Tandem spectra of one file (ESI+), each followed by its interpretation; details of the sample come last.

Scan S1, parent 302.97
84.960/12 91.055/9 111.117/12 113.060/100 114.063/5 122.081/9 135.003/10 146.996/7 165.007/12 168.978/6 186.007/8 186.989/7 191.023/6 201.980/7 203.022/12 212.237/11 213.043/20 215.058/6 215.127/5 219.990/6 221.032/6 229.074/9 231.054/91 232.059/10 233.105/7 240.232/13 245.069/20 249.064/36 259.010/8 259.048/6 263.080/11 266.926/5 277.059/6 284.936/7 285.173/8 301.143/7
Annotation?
Small ions: 91.055 C7H7+. Formula: undetermined. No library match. tR 1157 s.

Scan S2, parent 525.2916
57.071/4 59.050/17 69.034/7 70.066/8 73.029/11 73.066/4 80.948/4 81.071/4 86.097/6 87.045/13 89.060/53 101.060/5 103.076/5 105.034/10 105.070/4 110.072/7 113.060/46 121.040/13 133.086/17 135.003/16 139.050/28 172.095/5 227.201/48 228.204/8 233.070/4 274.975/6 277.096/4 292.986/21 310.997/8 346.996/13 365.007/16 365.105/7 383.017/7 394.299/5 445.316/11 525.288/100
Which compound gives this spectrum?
Small ions: 139.050 C6H7N2O2+, 133.086 C6H13O3+, 113.060 C6H9O2+, 110.072 C5H8N3+, 105.070 C8H9+, 103.076 C5H11O2+, 101.060 C5H9O2+, 89.060 C4H9O2+, 87.045 C4H7O2+, 86.097 C5H12N+, 81.071 C6H9+, 73.066 C4H9O+, 73.029 C3H5O2+, 70.066 C4H8N+, 69.034 C4H5O+. Possible markers: 133.086 (polyethylene glycol unit), 89.060 (polyethylene glycol unit), 70.066 (proline immonium). Formula: undetermined. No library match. tR 1157 s.

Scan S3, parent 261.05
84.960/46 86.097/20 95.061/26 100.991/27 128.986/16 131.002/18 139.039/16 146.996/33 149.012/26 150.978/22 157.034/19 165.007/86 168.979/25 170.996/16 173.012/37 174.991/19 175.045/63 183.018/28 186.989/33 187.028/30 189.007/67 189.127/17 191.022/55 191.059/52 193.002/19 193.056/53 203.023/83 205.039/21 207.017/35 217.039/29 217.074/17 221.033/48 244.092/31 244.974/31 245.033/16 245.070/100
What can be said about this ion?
Small ions: 95.061 C5H7N2+. Formula: undetermined. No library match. tR 1157 s.

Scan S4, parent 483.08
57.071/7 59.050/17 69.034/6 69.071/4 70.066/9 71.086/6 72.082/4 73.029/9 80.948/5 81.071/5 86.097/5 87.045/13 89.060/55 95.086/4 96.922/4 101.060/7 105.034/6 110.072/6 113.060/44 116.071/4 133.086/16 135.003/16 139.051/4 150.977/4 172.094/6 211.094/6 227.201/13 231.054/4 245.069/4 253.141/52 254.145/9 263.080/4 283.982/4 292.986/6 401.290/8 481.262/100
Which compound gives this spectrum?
Small ions: 133.086 C6H13O3+, 113.060 C6H9O2+, 110.072 C5H8N3+, 101.060 C5H9O2+, 89.060 C4H9O2+, 87.045 C4H7O2+, 86.097 C5H12N+, 81.071 C6H9+, 73.029 C3H5O2+, 71.086 C5H11+, 70.066 C4H8N+, 69.034 C4H5O+, 59.050 C3H7O+, 57.071 C4H9+. Possible markers: 133.086 (polyethylene glycol unit), 89.060 (polyethylene glycol unit). Formula: undetermined. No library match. tR 1158 s.

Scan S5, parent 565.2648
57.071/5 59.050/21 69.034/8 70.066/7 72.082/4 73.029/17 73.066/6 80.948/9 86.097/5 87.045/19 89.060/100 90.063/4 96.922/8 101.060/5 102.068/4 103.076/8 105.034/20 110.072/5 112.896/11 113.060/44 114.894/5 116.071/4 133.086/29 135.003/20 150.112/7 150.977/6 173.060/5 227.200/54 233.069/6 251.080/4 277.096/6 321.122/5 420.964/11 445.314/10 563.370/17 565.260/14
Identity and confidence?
Small ions: 150.112 C6H16NO3+, 133.086 C6H13O3+, 113.060 C6H9O2+, 103.076 C5H11O2+, 101.060 C5H9O2+, 89.060 C4H9O2+, 87.045 C4H7O2+, 86.097 C5H12N+, 73.066 C4H9O+, 73.029 C3H5O2+, 70.066 C4H8N+, 69.034 C4H5O+, 59.050 C3H7O+. Possible markers: 133.086 (polyethylene glycol unit), 89.060 (polyethylene glycol unit). Formula: undetermined. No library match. tR 1154 s.

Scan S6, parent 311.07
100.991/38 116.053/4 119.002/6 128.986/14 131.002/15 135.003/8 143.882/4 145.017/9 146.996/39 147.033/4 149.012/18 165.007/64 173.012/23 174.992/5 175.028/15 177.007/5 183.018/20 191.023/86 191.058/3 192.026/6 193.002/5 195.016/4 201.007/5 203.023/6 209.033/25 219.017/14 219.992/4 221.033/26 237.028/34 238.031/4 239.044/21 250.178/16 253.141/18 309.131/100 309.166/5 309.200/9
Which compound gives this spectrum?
Reads as metal adduct ion. (p = 0.57). tR 1155 s.

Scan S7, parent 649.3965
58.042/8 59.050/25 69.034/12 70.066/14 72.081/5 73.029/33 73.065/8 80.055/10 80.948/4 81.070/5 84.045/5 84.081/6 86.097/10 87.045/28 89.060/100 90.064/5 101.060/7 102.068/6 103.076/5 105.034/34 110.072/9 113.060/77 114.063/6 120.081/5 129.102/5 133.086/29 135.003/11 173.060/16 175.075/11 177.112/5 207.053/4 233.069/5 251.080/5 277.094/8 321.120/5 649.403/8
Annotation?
Small ions: 120.081 C8H10N+, 113.060 C6H9O2+, 110.072 C5H8N3+, 103.076 C5H11O2+, 101.060 C5H9O2+, 89.060 C4H9O2+, 87.045 C4H7O2+, 86.097 C5H12N+, 84.081 C5H10N+, 73.065 C4H9O+, 73.029 C3H5O2+, 72.081 C4H10N+, 70.066 C4H8N+, 69.034 C4H5O+, 59.050 C3H7O+. Possible markers: 89.060 (polyethylene glycol unit). Formula: undetermined. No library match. tR 1157 s.

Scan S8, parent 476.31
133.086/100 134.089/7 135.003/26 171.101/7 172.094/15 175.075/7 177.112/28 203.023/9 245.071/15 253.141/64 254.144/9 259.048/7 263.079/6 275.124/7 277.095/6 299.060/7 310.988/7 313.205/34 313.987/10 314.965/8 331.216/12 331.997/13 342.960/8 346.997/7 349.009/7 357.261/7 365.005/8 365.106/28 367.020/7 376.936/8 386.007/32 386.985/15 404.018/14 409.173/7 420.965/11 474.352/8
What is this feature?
Small ions: 133.086 C6H13O3+. Possible markers: 133.086 (polyethylene glycol unit). Formula: undetermined. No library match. tR 1156 s.

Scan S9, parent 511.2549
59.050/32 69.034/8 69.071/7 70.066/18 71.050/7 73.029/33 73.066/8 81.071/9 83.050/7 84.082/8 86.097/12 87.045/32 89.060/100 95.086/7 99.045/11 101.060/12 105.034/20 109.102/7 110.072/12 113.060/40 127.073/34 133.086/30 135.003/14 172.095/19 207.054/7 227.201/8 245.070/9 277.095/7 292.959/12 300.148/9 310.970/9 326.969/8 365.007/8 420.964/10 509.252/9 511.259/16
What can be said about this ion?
Small ions: 133.086 C6H13O3+, 113.060 C6H9O2+, 110.072 C5H8N3+, 109.102 C8H13+, 101.060 C5H9O2+, 99.045 C5H7O2+, 95.086 C7H11+, 89.060 C4H9O2+, 87.045 C4H7O2+, 86.097 C5H12N+, 84.082 C5H10N+, 83.050 C5H7O+, 81.071 C6H9+, 73.066 C4H9O+, 73.029 C3H5O2+, 71.050 C4H7O+, 70.066 C4H8N+, 69.071 C5H9+, 69.034 C4H5O+. Possible markers: 133.086 (polyethylene glycol unit), 89.060 (polyethylene glycol unit), 70.066 (proline immonium). Formula: undetermined. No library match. tR 1157 s.

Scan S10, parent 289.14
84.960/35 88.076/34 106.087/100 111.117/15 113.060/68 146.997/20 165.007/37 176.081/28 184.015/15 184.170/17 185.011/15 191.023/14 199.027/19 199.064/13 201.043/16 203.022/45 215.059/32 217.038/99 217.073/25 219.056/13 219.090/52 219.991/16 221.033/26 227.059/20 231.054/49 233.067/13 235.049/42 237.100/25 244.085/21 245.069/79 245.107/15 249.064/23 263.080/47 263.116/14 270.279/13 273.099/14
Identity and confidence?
Reads as calcium adduct ion (CaC9H26N2O4Na+). (p = 0.53). tR 1157 s.

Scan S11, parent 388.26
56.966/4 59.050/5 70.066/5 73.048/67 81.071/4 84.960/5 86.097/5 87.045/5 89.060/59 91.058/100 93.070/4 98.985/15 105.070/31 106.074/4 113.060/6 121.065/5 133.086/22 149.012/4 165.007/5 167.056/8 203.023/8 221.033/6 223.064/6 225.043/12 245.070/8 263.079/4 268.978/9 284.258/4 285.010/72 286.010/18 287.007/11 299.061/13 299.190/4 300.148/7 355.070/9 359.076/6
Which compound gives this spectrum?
Reads as siloxane background ion. (p = 0.95). tR 1157 s.

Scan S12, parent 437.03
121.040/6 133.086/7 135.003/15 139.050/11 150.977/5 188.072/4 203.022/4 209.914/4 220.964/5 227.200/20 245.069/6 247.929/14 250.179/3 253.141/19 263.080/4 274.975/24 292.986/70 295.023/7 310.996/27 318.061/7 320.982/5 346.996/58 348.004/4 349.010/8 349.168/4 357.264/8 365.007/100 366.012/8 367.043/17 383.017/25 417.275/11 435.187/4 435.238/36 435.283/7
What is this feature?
Small ions: 139.050 C6H7N2O2+, 133.086 C6H13O3+. Formula: undetermined. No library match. tR 1156 s.

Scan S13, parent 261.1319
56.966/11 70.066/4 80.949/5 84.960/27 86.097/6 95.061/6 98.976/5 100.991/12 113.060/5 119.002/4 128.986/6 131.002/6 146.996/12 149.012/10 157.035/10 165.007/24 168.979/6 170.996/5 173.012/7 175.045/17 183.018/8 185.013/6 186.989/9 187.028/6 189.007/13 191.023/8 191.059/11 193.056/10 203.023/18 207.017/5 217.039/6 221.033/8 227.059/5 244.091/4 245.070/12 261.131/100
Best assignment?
Small ions: 113.060 C6H9O2+, 95.061 C5H7N2+, 86.097 C5H12N+, 70.066 C4H8N+. Possible markers: 86.097 (leucine or isoleucine immonium), 70.066 (proline immonium). Formula: undetermined. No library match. tR 1156 s.

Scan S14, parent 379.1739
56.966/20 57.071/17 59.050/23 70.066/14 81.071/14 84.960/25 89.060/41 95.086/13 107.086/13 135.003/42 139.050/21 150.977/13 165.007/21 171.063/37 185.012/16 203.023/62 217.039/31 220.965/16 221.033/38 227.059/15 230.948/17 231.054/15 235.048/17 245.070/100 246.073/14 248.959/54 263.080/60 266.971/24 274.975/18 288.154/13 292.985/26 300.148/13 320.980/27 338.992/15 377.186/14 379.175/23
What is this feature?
Small ions: 139.050 C6H7N2O2+, 107.086 C8H11+, 95.086 C7H11+, 89.060 C4H9O2+, 81.071 C6H9+, 70.066 C4H8N+, 59.050 C3H7O+. Possible markers: 89.060 (polyethylene glycol unit). Formula: undetermined. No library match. tR 1155 s.

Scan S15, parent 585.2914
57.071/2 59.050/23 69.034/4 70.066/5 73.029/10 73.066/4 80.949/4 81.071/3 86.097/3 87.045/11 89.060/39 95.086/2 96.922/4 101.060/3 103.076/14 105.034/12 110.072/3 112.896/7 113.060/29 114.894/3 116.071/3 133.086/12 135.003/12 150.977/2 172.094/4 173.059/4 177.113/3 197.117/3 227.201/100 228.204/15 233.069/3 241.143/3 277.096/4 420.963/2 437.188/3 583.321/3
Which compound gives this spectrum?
Small ions: 133.086 C6H13O3+, 113.060 C6H9O2+, 103.076 C5H11O2+, 89.060 C4H9O2+, 87.045 C4H7O2+, 73.029 C3H5O2+, 59.050 C3H7O+. Possible markers: 89.060 (polyethylene glycol unit). Formula: undetermined. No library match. tR 1154 s.

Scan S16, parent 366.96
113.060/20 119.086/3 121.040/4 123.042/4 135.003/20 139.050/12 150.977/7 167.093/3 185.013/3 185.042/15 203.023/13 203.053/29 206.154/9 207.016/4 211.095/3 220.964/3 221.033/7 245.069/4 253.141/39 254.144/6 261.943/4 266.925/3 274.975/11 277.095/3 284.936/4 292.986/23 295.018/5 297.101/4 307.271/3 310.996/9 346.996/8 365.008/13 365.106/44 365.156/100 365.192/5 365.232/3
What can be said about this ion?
Small ions: 139.050 C6H7N2O2+, 113.060 C6H9O2+. Formula: undetermined. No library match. tR 1156 s.

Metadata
Species: Theonella swinhoei
Acquired on: Q Exactive
Preparation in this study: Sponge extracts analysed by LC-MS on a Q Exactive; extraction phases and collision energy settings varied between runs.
Project: Theonella swinhoei (white chemotype)
